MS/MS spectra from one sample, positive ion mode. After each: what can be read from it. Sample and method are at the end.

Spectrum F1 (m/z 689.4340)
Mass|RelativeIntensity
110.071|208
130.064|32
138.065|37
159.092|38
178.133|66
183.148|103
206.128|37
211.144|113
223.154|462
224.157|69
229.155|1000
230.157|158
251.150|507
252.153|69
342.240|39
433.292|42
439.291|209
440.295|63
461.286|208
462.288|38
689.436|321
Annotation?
[M+H]+ of C34H56N8O7; a weak lead is CC(C)CC(NC(=O)C1CCCN1C(=O)C(CC(C)C)NC(=O)C1CCCN1C(=O)C(CC(C)C)NC(=O)C(N)Cc1cnc[nH]1)C(=O)O or something close to it. (p = 0.51). Retention time: 4.6 min.
Peak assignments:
  110.071 = C5H8N3+
  178.133 = C10H16N3+
  183.148 = C10H19N2O+
  211.144 = C11H19N2O2+
  229.155 = C11H21N2O3+
  689.436 = C34H57N8O7+ (precursor)
Chance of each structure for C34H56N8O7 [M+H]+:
  0.31 CC(C)CC(NC(=O)C1CCCN1C(=O)C(CC(C)C)NC(=O)C1CCCN1C(=O)C(CC(C)C)NC(=O)C(N)Cc1cnc[nH]1)C(=O)O
  0.04 CC(C)CC(N)C(=O)NC(Cc1cnc[nH]1)C(=O)NC(CC(C)C)C(=O)N1CCCC1C(=O)NC(CC(C)C)C(=O)N1CCCC1C(=O)O
  0.65 something else

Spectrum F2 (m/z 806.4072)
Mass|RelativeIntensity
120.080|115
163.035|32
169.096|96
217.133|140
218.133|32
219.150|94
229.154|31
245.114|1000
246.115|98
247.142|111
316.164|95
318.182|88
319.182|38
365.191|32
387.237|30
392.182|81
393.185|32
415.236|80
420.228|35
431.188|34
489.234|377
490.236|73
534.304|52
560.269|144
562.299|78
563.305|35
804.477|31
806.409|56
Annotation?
[M+H]+ of C41H55N7O10; a weak lead is CC(NC(=O)C(NC(=O)C(N)Cc1ccccc1)C(C)C)C(=O)N1CCCC1C(=O)NC(Cc1ccccc1)C(=O)N1CCCC1C(=O)NC(CCC(=O)O)C(=O)O or something close to it. (p = 0.59). Retention time: 4.7 min.
Peak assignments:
  120.080 = C8H10N+
  169.096 = C8H13N2O2+
  217.133 = C13H17N2O+
  219.150 = C13H19N2O+
  247.142 = C14H19N2O2+
  316.164 = C17H22N3O3+
  806.409 = C41H56N7O10+ (precursor)
Chance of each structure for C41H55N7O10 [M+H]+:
  0.59 CC(NC(=O)C(NC(=O)C(N)Cc1ccccc1)C(C)C)C(=O)N1CCCC1C(=O)NC(Cc1ccccc1)C(=O)N1CCCC1C(=O)NC(CCC(=O)O)C(=O)O
  0.41 something else

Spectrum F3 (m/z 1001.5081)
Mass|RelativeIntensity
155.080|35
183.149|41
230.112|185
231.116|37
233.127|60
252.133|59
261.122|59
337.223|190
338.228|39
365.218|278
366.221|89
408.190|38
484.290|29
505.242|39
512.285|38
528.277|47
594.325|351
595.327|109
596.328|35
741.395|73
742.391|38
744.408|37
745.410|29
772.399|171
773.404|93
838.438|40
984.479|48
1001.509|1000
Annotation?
[M+H]+ of C50H68N10O12; a weak lead is CCC(C)C(NC(=O)C1CCCN1C(=O)CNC(=O)C1CCCN1C(=O)C(Cc1ccccc1)NC(=O)C1CCCN1C(=O)C(N)Cc1ccc(O)cc1)C(=O)N1CCCC1C(=O)NC(CC(N)=O)C(=O)O or something close to it. (p = 0.51). Retention time: 4.7 min.
Peak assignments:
  183.149 = C10H19N2O+
  230.112 = C9H16N3O4+
  233.127 = C13H17N2O2+
  252.133 = C12H18N3O3+
  261.122 = C14H17N2O3+
  984.479 = C50H66N9O12+
  1001.509 = C50H69N10O12+ (precursor)
Chance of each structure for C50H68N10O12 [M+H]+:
  0.38 CCC(C)C(NC(=O)C1CCCN1C(=O)CNC(=O)C1CCCN1C(=O)C(Cc1ccccc1)NC(=O)C1CCCN1C(=O)C(N)Cc1ccc(O)cc1)C(=O)N1CCCC1C(=O)NC(CC(N)=O)C(=O)O
  0.62 something else

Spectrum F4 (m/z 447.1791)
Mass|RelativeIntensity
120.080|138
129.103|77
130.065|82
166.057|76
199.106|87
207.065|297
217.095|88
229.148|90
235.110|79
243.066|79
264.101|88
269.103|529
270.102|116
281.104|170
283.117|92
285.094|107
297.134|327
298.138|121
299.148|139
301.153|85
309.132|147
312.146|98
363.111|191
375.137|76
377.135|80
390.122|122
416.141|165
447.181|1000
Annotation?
Fragments with one fitting formula: 130.065 C9H8N+, 129.103 C6H13N2O+, 120.080 C8H10N+. Commonly read as 130.065 (indole methylene), 120.080 (phenylalanine immonium), though other structures fit. Formula candidates: C19H31N2O8S+ (score 0.12, explains 91%). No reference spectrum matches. Retention time: 4.8 min.

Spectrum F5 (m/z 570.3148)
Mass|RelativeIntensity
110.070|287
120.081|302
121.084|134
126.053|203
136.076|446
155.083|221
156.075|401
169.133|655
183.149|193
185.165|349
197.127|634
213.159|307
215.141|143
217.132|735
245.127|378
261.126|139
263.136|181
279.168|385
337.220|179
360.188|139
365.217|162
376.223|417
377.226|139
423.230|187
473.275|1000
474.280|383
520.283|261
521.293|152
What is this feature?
Fragments with one fitting formula: 120.081 C8H10N+, 110.070 C5H8N3+. Commonly read as 120.081 (phenylalanine immonium), 110.070 (histidine immonium), though other structures fit. No confident formula. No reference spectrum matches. Retention time: 4.8 min.

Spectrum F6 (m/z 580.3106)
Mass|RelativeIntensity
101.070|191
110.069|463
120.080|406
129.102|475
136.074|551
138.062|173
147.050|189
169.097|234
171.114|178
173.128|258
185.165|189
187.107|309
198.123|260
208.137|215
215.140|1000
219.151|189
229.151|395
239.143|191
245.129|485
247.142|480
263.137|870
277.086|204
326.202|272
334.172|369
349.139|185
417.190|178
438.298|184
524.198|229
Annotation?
Fragments with one fitting formula: 120.080 C8H10N+, 101.070 C4H9N2O+. Commonly read as 120.080 (phenylalanine immonium), though other structures fit. No confident formula. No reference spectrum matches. Retention time: 4.8 min.

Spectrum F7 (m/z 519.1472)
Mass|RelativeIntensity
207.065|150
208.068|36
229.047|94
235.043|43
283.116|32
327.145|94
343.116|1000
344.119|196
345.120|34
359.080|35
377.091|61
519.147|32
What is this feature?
Likely mycophenolic acid acyl glucuronide, COc1c(C)c2c(c(O)c1CC=C(C)CCC(=O)OC1OC(C(=O)O)C(O)C(O)C1O)C(=O)OC2 or a close isomer (C23H28O12, [M+Na]+). (p = 0.73). Retention time: 4.9 min.
Peak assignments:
  207.065 = C11H11O4+
  229.047 = C11H10NaO4+
  327.145 = C16H23O7+
  343.116 = C17H20NaO6+
  519.147 = C23H28NaO12+ (precursor)
Chance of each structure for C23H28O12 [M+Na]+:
  0.73 mycophenolic acid acyl glucuronide, COc1c(C)c2c(c(O)c1CC=C(C)CCC(=O)OC1OC(C(=O)O)C(O)C(O)C1O)C(=O)OC2
  0.11 mycophenolic acid glucuronide, COc1c(C)c2c(c(OC3OC(C(=O)O)C(O)C(O)C3O)c1CC=C(C)CCC(=O)O)C(=O)OC2
  0.16 something else

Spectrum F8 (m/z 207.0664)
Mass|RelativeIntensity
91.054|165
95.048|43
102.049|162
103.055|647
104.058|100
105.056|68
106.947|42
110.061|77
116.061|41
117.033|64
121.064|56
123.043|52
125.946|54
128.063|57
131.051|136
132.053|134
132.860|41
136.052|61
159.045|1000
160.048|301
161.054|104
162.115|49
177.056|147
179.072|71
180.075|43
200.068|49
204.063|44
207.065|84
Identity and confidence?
Tentative composition C11H11O4+. The call may need more than this one scan. Retention time: 4.9 min.

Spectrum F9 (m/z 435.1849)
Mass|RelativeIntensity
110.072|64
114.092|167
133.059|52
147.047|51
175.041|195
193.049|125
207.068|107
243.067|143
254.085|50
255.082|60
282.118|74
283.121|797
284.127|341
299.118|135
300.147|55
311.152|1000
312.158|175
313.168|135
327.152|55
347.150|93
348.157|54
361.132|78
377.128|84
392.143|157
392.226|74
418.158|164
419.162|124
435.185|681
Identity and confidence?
Neutral losses: NH3 to 418.158. Fragments with one fitting formula: 114.092 C6H12NO+. Formula candidates: C26H28ClN2O2+ (score 0.11, explains 93%). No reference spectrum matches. Retention time: 5.0 min.

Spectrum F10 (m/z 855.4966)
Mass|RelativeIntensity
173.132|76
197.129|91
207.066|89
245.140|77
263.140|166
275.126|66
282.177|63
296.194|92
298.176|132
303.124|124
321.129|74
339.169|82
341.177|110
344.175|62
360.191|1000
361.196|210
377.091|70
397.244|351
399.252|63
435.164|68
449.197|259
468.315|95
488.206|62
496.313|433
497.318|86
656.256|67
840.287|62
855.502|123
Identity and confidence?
Tentative composition C43H67N8O10+. (p = 0.79). Retention time: 5.0 min.
Peak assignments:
  173.132 = C13H17+
  197.129 = C10H17N2O2+
  245.140 = C13H17N4O+
  263.140 = C14H19N2O3+
  282.177 = C9H24N5O5+
  855.502 = C43H67N8O10+ (precursor)
Chance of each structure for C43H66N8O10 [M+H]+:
  0.23 CC(C)C(NC(=O)C(NC(=O)C1CCCN1C(=O)C(N)C(C)O)C(C)C)C(=O)NC(C(=O)N1CCCC1C(=O)N1CCCC1C(=O)NC(Cc1ccccc1)C(=O)O)C(C)C
  0.77 something else

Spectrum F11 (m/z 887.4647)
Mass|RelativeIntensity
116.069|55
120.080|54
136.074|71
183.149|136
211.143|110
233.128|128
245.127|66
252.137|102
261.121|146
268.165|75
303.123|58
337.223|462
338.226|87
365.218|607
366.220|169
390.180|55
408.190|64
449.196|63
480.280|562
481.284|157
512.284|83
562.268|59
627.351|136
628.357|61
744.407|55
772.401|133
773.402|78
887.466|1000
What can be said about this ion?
C46H63N8O10+; most likely C46H62N8O10 as [M+H]+. No structure assigned. Class: Carboxylic acids and derivatives. (p = 0.77). Retention time: 5.0 min.
Peak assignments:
  120.080 = C8H10N+
  183.149 = C10H19N2O+
  211.143 = C11H19N2O2+
  233.128 = C13H17N2O2+
  252.137 = C17H18NO+
  268.165 = C13H22N3O3+
  887.466 = C46H63N8O10+ (precursor)
Chance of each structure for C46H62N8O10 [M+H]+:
  0.30 CCC(C)C(NC(=O)C1CCCN1C(=O)CNC(=O)C1CCCN1C(=O)C(Cc1ccccc1)NC(=O)C1CCCN1C(=O)C(N)Cc1ccc(O)cc1)C(=O)N1CCCC1C(=O)O
  0.03 CC(C)CC(NC(=O)C1CCCN1C(=O)CNC(=O)C1CCCN1C(=O)C(Cc1ccccc1)NC(=O)C1CCCN1C(=O)C(N)Cc1ccc(O)cc1)C(=O)N1CCCC1C(=O)O (in silico)
  0.67 something else

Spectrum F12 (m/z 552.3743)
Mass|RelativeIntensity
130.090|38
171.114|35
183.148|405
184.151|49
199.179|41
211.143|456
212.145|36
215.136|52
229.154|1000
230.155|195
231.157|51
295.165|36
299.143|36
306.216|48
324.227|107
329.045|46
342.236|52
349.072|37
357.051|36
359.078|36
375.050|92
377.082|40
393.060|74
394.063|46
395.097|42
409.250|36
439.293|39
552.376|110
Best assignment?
C28H50N5O6+; most likely C28H49N5O6 as [M+H]+. No structure assigned. (p = 0.77). Retention time: 5.1 min.
Peak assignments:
  183.148 = C10H19N2O+
  211.143 = C11H19N2O2+
  229.154 = C11H21N2O3+
  306.216 = C17H28N3O2+
  324.227 = C17H30N3O3+
  552.376 = C28H50N5O6+ (precursor)
Chance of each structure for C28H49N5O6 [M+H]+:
  0.15 CC(C)CC(N)C(=O)N1CCCC1C(=O)NC(CC(C)C)C(=O)N1CCCC1C(=O)NC(CC(C)C)C(=O)O
  0.03 CCC(C)C(N)C(=O)N1CCCC1C(=O)NC(C(=O)N1CCCC1C(=O)NC(C(=O)O)C(C)CC)C(C)CC (in silico)
  0.82 something else

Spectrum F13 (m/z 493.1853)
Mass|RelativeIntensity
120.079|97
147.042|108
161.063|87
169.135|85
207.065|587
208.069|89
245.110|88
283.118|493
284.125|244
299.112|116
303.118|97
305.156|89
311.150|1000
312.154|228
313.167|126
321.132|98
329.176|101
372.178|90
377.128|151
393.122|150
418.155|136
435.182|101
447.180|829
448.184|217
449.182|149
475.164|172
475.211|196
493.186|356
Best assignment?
Tentative composition C21H29N6O6S+. (p = 0.59). Retention time: 5.1 min.
Peak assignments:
  161.063 = C7H13O2S+
  245.110 = C14H17N2S+
  303.118 = C13H15N6O3+
  377.128 = C17H21N4O4S+
  393.122 = C17H21N4O5S+
  418.155 = C19H24N5O4S+
  435.182 = C19H27N6O4S+
  447.180 = C20H27N6O4S+
  493.186 = C21H29N6O6S+ (precursor)
Chance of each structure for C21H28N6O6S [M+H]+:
  0.10 CCCc1nn(C)c2c(=O)[nH]c(-c3cc(S(=O)(=O)NCCNCC(=O)O)ccc3OCC)nc12
  0.06 CCCc1nc(C)c2c(=O)[nH]c(-c3cc(S(=O)(=O)NCCNCC(=O)O)ccc3OCC)nn12
  0.84 something else

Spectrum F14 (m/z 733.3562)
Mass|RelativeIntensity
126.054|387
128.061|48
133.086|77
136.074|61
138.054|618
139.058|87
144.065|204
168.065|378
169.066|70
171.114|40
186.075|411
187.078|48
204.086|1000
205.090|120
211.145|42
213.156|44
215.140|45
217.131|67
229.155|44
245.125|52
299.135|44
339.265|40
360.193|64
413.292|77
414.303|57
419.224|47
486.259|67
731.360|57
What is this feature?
Fragments with one fitting formula: 144.065 C6H10NO3+, 133.086 C6H13O3+. No confident formula. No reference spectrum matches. Retention time: 5.1 min.

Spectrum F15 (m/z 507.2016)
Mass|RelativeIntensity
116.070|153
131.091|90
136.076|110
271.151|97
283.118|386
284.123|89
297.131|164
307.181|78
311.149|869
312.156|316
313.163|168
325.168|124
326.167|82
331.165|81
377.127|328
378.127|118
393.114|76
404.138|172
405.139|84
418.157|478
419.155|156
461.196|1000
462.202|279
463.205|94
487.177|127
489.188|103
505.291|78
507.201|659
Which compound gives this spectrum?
C22H31N6O6S+; most likely C22H30N6O6S as [M+H]+. No structure assigned. (p = 0.88). Retention time: 5.2 min.
Peak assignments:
  116.070 = C5H10NO2+
  136.076 = C8H10NO+
  326.167 = C19H24N3S+
  377.127 = C17H21N4O4S+
  378.127 = C21H20N3O2S+
  393.114 = C19H17N6O2S+
  404.138 = C18H22N5O4S+
  461.196 = C21H29N6O4S+
  489.188 = C22H29N6O5S+
  507.201 = C22H31N6O6S+ (precursor)
Chance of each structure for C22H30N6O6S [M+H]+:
  0.13 CCCc1nn(C)c2c(=O)[nH]c(-c3cc(S(=O)(=O)NCCN(C)CC(=O)O)ccc3OCC)nc12 (in silico)
  0.87 something else

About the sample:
Organisms in the study include: Homo sapiens, Rattus norvegicus
Mass spectrometer: maXis
Preparation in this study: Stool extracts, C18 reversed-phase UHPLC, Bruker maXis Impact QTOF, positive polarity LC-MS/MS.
Material: stool
Method: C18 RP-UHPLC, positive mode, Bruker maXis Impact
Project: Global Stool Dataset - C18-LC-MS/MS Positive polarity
Keywords: Stool
Accession: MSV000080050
